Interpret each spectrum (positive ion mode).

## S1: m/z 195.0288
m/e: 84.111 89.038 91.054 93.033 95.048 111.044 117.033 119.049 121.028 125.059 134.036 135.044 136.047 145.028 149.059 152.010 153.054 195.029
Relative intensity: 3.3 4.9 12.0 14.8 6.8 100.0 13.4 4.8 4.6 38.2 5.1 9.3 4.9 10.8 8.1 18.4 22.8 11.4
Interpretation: Ion formula probably C9H7O5+. Confidence 0.58. Retention 7.6 min.
Assigned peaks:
89.038 C7H5+
93.033 C6H5O+
95.048 C6H7O+ (loss of C3O4)
111.044 C6H7O2+ (loss of C3O3)
117.033 C8H5O+ (loss of CH2O4)
121.028 C7H5O2+ (loss of C2H2O3)
152.010 C7H4O4+•
195.029 C9H7O5+ precursor

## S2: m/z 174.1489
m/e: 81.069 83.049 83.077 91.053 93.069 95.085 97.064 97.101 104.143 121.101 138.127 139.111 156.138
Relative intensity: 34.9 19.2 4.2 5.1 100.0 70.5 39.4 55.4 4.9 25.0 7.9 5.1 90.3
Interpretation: [M+H]+ of C9H19NO2; best candidate, uncertain: 9-aminononanoic acid, NCCCCCCCCC(=O)O. Confidence 0.52. Retention 6.9 min.
Assigned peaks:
81.069 C6H9+ (loss of C3H11NO2)
83.049 C5H7O+ (loss of C4H13NO)
91.053 C7H7+ (loss of C2H13NO2)
93.069 C7H9+ (loss of C2H11NO2)
95.085 C7H11+ (loss of C2H9NO2)
97.064 C6H9O+ (loss of C3H11NO)
97.101 C7H13+ (loss of C2H7NO2)
121.101 C9H13+ (loss of 2 H2O + NH3)
138.127 C9H16N+ (loss of 2 H2O)
139.111 C9H15O+ (loss of H2O + NH3)
156.138 C9H18NO+ (loss of H2O)
Candidates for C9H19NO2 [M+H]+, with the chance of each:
9-aminononanoic acid, NCCCCCCCCC(=O)O, p=0.52
none of these, p=0.48

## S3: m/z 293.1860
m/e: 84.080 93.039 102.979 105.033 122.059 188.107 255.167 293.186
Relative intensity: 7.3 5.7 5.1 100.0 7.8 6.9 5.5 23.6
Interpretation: Ion C16H25N2O3+, likely [M]+ of C16H25N2O3; structure open. Confidence 0.86. Retention 5.7 min.
Assigned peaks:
84.080 C5H10N+
105.033 C7H5O+
122.059 C7H8NO+
188.107 C12H14NO+
293.186 C16H25N2O3+ precursor
Candidates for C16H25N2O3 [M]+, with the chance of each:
C[N+](C)(C)CCCCC(NC(=O)c1ccccc1)C(=O)O (in silico), p=0.15
none of these, p=0.85

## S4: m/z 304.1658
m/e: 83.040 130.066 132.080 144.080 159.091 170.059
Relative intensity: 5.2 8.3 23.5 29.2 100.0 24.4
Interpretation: [M+H]+ of C16H21N3O3; a weak lead is tryptophylvaline, CC(C)C(NC(=O)C(N)Cc1c[nH]c2ccccc12)C(=O)O or something close to it. Class: Carboxylic acids and derivatives. Confidence 0.70. Retention 8.0 min.
Assigned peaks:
130.066 C9H8N+
132.080 C9H10N+
144.080 C10H10N+
159.091 C10H11N2+
170.059 C11H8NO+
Candidates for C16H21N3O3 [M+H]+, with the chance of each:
tryptophylvaline, CC(C)C(NC(=O)C(N)Cc1c[nH]c2ccccc12)C(=O)O, p=0.70
none of these, p=0.30

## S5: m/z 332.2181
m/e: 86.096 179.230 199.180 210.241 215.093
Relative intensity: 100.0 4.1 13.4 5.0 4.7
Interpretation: Ion C15H30N3O5+, likely [M+H]+ of C15H29N3O5; structure open. Confidence 0.73. Retention 5.1 min.
Assigned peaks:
86.096 C5H12N+
199.180 C11H23N2O+
Candidates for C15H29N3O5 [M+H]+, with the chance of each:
Marimastat, CNC(=O)C(NC(=O)C(CC(C)C)C(O)C(=O)NO)C(C)(C)C, p=0.30
Ile-Leu-Ser, CCC(C)C(N)C(=O)NC(CC(C)C)C(=O)NC(CO)C(=O)O, p=0.11
Ile-Ile-Ser, CCC(C)C(N)C(=O)NC(C(=O)NC(CO)C(=O)O)C(C)CC, p=0.10
Leu-Leu-Ser, CC(C)CC(N)C(=O)NC(CC(C)C)C(=O)NC(CO)C(=O)O, p=0.09
Leu-Ile-Ser, CCC(C)C(NC(=O)C(N)CC(C)C)C(=O)NC(CO)C(=O)O, p=0.07
none of these, p=0.33

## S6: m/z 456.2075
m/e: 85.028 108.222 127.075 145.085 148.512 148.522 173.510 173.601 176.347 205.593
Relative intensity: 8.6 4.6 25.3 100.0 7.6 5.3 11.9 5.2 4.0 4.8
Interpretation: Ion C18H34NO12+, likely [M+NH4]+ of C18H30O12; structure open. Confidence 0.99. Retention 5.9 min.
Assigned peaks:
85.028 C4H5O2+
127.075 C7H11O2+
145.085 C7H13O3+

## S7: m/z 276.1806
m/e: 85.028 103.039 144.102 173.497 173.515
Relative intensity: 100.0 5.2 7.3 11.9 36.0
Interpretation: The ion is C13H26NO5+. Class: Fatty Acyls. Confidence 0.99. Retention 5.7 min.
Assigned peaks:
85.028 C4H5O2+
103.039 C4H7O3+
144.102 C7H14NO2+

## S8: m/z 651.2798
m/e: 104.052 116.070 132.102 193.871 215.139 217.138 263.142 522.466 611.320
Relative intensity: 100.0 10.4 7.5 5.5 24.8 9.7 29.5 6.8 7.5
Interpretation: By mass alone: 132.102 C6H14NO2+, 116.070 C5H10NO2+. Retention 7.0 min.

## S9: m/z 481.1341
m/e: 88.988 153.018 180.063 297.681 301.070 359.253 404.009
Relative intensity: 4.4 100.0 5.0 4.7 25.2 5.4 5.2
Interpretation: The ion is C22H25O12+. This scan alone may not settle the call. Confidence 0.95. Retention 6.9 min.
Assigned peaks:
153.018 C7H5O4+
301.070 C16H13O6+

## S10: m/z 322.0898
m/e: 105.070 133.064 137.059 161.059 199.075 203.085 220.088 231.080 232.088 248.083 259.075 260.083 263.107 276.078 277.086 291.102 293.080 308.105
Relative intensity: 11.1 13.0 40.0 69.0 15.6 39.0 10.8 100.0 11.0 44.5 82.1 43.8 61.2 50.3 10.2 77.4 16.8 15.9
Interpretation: Reads as metal adduct ion. Confidence 0.57. Retention 8.4 min.

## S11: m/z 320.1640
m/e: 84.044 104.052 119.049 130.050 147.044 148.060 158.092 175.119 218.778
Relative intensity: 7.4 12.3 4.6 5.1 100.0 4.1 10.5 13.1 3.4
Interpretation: Ranked ion formulas (unconfirmed): C13H26N3O4S+, score 0.67; C21H22NO2+, score 0.17. The first would be C13H25N3O4S as [M+H]+. Assuming C13H26N3O4S+: fragments: 158.092 C6H12N3O2+, 148.060 C5H10NO4+, 147.044 C9H7O2+, 130.050 C5H8NO3+, 119.049 C8H7O+, 104.052 C4H10NS+, 84.044 C4H6NO+. Retention 5.8 min.

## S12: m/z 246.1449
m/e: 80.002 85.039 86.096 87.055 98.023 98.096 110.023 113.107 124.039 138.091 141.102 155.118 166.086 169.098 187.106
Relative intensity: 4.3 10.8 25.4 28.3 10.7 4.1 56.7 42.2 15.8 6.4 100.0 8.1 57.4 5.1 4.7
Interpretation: [M+H]+ of C10H19N3O4; a weak lead is Asn-Leu, CC(C)CC(NC(=O)C(N)CC(N)=O)C(=O)O or something close to it. Class: Carboxylic acids and derivatives. Confidence 0.64. Retention 4.0 min.
Assigned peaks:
85.039 C3H5N2O+
86.096 C5H12N+
87.055 C3H7N2O+
98.023 C4H4NO2+
98.096 C6H12N+
110.023 C5H4NO2+
113.107 C6H13N2+
124.039 C6H6NO2+
138.091 C8H12NO+
141.102 C7H13N2O+
155.118 C8H15N2O+ (loss of C2H5NO3)
166.086 C9H12NO2+ (loss of CH8N2O2)
169.098 C8H13N2O2+ (loss of C2H7NO2)
187.106 C8H15N2O3+ (loss of C2H5NO)
Candidates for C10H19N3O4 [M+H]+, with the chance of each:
Asn-Leu, CC(C)CC(NC(=O)C(N)CC(N)=O)C(=O)O, p=0.64
Asparaginyl-Isoleucine, CCC(C)C(NC(=O)C(N)CC(N)=O)C(=O)O, p=0.04
none of these, p=0.32

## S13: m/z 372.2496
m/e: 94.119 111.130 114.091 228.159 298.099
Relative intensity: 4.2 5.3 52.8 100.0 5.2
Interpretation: Ion formula probably C18H34N3O5+. Confidence 0.71. Retention 8.1 min.
Assigned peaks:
114.091 C6H12NO+
228.159 C12H22NO3+

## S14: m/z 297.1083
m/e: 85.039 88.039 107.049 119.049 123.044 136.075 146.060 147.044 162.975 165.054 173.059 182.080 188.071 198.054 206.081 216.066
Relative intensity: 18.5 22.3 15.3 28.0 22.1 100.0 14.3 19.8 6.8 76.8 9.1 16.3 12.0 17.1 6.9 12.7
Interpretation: Likely Aspartyltyrosine, NC(CC(=O)O)C(=O)NC(Cc1ccc(O)cc1)C(=O)O or a close isomer (C13H16N2O6, [M+H]+). Class: Carboxylic acids and derivatives. Confidence 0.70. Retention 3.2 min.
Assigned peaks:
85.039 C3H5N2O+
88.039 C3H6NO2+
107.049 C7H7O+
119.049 C8H7O+
123.044 C7H7O2+
136.075 C8H10NO+
146.060 C9H8NO+
147.044 C9H7O2+
165.054 C9H9O3+
173.059 C11H9O2+
182.080 C9H12NO3+
188.071 C11H10NO2+
198.054 C12H8NO2+ (loss of CH9NO4)
206.081 C11H12NO3+ (loss of C2H5NO3)
Candidates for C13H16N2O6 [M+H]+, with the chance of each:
Aspartyltyrosine, NC(CC(=O)O)C(=O)NC(Cc1ccc(O)cc1)C(=O)O, p=0.70
NC(CC(=O)NC(Cc1ccc(O)cc1)C(=O)O)C(=O)O, p=0.03
none of these, p=0.27

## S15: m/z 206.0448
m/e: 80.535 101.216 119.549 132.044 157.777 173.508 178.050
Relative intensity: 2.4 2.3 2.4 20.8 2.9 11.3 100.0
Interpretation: Likely xanthurenic acid, O=C(O)c1cc(O)c2cccc(O)c2n1 or a close isomer (C10H7NO4, [M+H]+). Class: Quinolines and derivatives. Confidence 0.75. Retention 3.4 min.
Assigned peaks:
132.044 C8H6NO+ (loss of C2H2O3)
178.050 C9H8NO3+ (loss of CO)
Candidates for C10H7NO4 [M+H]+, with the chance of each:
xanthurenic acid, O=C(O)c1cc(O)c2cccc(O)c2n1, p=0.36
6-hydroxykynurenic acid, O=C(O)c1cc(=O)c2cc(O)ccc2[nH]1, p=0.04
none of these, p=0.60

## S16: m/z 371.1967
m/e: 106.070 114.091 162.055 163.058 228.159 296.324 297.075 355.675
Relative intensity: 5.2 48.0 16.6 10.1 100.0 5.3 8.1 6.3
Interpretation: Ion formula probably C21H27N2O4+. Confidence 0.74. Retention 8.1 min.
Assigned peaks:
114.091 C6H12NO+
162.055 C9H8NO2+
228.159 C12H22NO3+

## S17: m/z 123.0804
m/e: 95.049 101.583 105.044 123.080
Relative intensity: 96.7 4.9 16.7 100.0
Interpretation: Ion C8H11O+, likely [M+H]+ of C8H10O; structure open. This scan alone may not settle the call. Confidence 0.88. Retention 7.4 min.
Assigned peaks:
95.049 C6H7O+ (loss of C2H4)
123.080 C8H11O+ precursor
Candidates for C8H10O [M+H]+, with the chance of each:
Ethyl phenyl ether, CCOc1ccccc1, p=0.26
3-Ethylphenol, CCc1cccc(O)c1, p=0.04
4-Ethylphenol, CCc1ccc(O)cc1, p=0.03
none of these, p=0.67

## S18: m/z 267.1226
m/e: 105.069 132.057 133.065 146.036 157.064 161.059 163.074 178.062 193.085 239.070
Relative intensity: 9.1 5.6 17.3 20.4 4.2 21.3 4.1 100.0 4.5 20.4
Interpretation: Ion C14H19O5+, likely [M+H]+ of C14H18O5; structure open. Confidence 0.71. Retention 7.7 min.
Assigned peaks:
105.069 C8H9+
133.065 C9H9O+
146.036 C9H6O2+•
157.064 C11H9O+
161.059 C10H9O2+
163.074 C10H11O2+
178.062 C10H10O3+•
193.085 C11H13O3+ (loss of C3H6O2)
Candidates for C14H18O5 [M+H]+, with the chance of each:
CCC(=O)OCC=Cc1cc(OC)c(O)c(OC)c1 (in silico), p=0.06
CCOC(=O)C(C)=Cc1cc(OC)c(O)c(OC)c1, p=0.04
COCC=Cc1cc(OC)c(OC(C)=O)c(OC)c1 (in silico), p=0.03
none of these, p=0.87

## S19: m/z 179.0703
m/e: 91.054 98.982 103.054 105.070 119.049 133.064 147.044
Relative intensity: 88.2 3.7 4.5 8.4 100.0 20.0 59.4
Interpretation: [M+H]+ of C10H10O3; a weak lead is Methyl 4-hydroxycinnamate, COC(=O)C=Cc1ccc(O)cc1 or something close to it. Confidence 0.65. Retention 6.0 min.
Assigned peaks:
91.054 C7H7+ (loss of C3H4O3)
103.054 C8H7+ (loss of C2H4O3)
105.070 C8H9+ (loss of C2H2O3)
119.049 C8H7O+ (loss of C2H4O2)
133.064 C9H9O+ (loss of CH2O2)
147.044 C9H7O2+ (loss of CH4O)
Candidates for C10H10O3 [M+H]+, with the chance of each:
Methyl 4-hydroxycinnamate, COC(=O)C=Cc1ccc(O)cc1, p=0.34
none of these, p=0.66

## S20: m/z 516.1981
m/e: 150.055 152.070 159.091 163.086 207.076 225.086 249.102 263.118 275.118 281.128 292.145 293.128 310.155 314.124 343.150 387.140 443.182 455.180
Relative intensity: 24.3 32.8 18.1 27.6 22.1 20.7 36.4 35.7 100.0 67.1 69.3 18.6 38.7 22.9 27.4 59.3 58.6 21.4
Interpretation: Ion C25H30N3O9+, likely [M+H]+ of C25H29N3O9; structure open. Confidence 0.87. Retention 7.4 min.
Assigned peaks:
150.055 C8H8NO2+
152.070 C8H10NO2+
159.091 C10H11N2+
163.086 C9H11N2O+
207.076 C10H11N2O3+
225.086 C10H13N2O4+
249.102 C16H13N2O+
275.118 C18H15N2O+
281.128 C17H17N2O2+
292.145 C20H20O2+•
293.128 C18H17N2O2+
310.155 C20H22O3+•
314.124 C17H18N2O4+•
387.140 C19H21N3O6+•
455.180 C24H27N2O7+ (loss of CH3NO2)
Candidates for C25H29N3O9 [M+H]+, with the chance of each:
Cc1ncc(COC2OC(CO)C(O)C(O)C2O)c(C2NC(C(=O)O)Cc3c2[nH]c2ccccc32)c1O (in silico), p=0.21
none of these, p=0.79

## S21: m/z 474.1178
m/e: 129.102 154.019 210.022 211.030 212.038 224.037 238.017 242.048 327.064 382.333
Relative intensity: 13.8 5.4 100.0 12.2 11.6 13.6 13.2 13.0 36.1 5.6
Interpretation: Ion formula probably C18H24N3O10S+. Confidence 0.82. Retention 6.8 min.
Assigned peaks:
129.102 C6H13N2O+
210.022 C9H8NO3S+
211.030 C9H9NO3S+•
224.037 C10H10NO3S+
238.017 C10H8NO4S+
242.048 C10H12NO4S+

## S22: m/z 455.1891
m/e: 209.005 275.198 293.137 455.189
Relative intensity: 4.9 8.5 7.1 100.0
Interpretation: Ion formula probably C20H32NaO10+. Another ion of the same compound would help confirm this. Confidence 0.83. Retention 7.2 min.
Assigned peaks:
209.005 C7H6NaO6+
275.198 C16H28NaO2+
293.137 C16H21O5+
455.189 C20H32NaO10+ precursor

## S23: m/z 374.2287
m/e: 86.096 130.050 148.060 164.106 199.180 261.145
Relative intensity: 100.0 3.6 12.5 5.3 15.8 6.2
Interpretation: [M+H]+ of C17H31N3O6; a weak lead is Ile-Leu-Glu, CCC(C)C(N)C(=O)NC(CC(C)C)C(=O)NC(CCC(=O)O)C(=O)O or something close to it. Confidence 0.50. Retention 5.8 min.
Assigned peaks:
86.096 C5H12N+
148.060 C5H10NO4+
164.106 C10H14NO+
199.180 C11H23N2O+
Candidates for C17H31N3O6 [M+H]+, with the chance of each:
Ile-Ile-Glu, CCC(C)C(N)C(=O)NC(C(=O)NC(CCC(=O)O)C(=O)O)C(C)CC, p=0.06
Leu-Leu-Glu, CC(C)CC(N)C(=O)NC(CC(C)C)C(=O)NC(CCC(=O)O)C(=O)O, p=0.06
Ile-Leu-Glu, CCC(C)C(N)C(=O)NC(CC(C)C)C(=O)NC(CCC(=O)O)C(=O)O, p=0.05
none of these, p=0.83

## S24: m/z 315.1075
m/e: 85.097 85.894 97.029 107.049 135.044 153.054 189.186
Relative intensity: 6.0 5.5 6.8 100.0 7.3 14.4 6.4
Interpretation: Ion C14H19O8+, likely [M+H]+ of C14H18O8; structure open. Confidence 0.70. Retention 7.1 min.
Assigned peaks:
97.029 C5H5O2+
107.049 C7H7O+
135.044 C8H7O2+
153.054 C8H9O3+

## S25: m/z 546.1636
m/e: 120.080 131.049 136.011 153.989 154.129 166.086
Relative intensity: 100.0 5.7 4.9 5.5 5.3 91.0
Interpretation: By mass alone: 166.086 C9H12NO2+, 120.080 C8H10N+. Possible markers: 120.080 (phenylalanine immonium). Retention 3.6 min.

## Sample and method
Acquired on: Orbitrap Fusion
Sample metadata: run type: pooled QC; method: HSS T3 reversed-phase LC, positive ESI, Orbitrap Fusion
Project: Sorghum Root Metabolomics
